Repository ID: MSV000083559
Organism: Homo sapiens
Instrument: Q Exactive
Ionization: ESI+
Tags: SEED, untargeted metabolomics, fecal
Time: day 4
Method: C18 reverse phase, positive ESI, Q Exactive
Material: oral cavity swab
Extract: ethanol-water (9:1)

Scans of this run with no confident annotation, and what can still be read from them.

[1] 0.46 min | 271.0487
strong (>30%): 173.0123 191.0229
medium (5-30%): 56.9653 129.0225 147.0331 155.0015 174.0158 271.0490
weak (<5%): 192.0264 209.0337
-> Reads as metal adduct ion.

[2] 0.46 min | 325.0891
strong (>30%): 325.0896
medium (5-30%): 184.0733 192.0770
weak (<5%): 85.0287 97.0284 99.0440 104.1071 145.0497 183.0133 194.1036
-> Small ions: 104.1071 C5H14NO+, 85.0287 C4H5O2+. Possible markers: 104.1071 (choline).

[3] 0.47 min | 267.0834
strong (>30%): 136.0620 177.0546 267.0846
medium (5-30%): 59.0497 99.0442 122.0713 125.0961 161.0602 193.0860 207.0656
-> Tentative composition C11H16NaO6+. This scan alone may not settle the call.
Assigned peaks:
267.0846: C11H16NaO6+ (precursor)
207.0656: C11H11O4+
193.0860: C11H13O3+
177.0546: C10H9O3+
161.0602: C10H9O2+
99.0442: C5H7O2+
59.0497: C3H7O+

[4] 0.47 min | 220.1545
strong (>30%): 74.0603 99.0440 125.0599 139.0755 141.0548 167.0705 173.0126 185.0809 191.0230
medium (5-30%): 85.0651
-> Tentative composition C10H22NO4+. This scan alone may not settle the call.
Assigned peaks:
139.0755: C8H11O2+
125.0599: C7H9O2+
99.0440: C5H7O2+
85.0651: C5H9O+

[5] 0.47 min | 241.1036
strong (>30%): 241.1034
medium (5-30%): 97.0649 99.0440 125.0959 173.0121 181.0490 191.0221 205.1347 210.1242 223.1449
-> No confident match or formula.

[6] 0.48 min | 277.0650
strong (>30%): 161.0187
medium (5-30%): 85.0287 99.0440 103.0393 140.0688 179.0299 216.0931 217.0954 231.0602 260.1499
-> Small ions: 85.0287 C4H5O2+. Ranked ion formulas (unconfirmed): C9H13N2O8+ 0.43.

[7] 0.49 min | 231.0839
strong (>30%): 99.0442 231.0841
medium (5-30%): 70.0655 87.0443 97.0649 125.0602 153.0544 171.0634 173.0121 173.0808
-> Losses from the precursor: C2H4O2 to 171.0634. Small ions: 87.0443 C4H7O2+, 70.0655 C4H8N+. Possible markers: 70.0655 (proline immonium).

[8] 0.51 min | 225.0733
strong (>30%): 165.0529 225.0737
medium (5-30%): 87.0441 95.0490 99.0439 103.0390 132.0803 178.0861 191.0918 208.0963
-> Likely formula C9H14O5 ([M+Na]+, ion C9H14NaO5+).
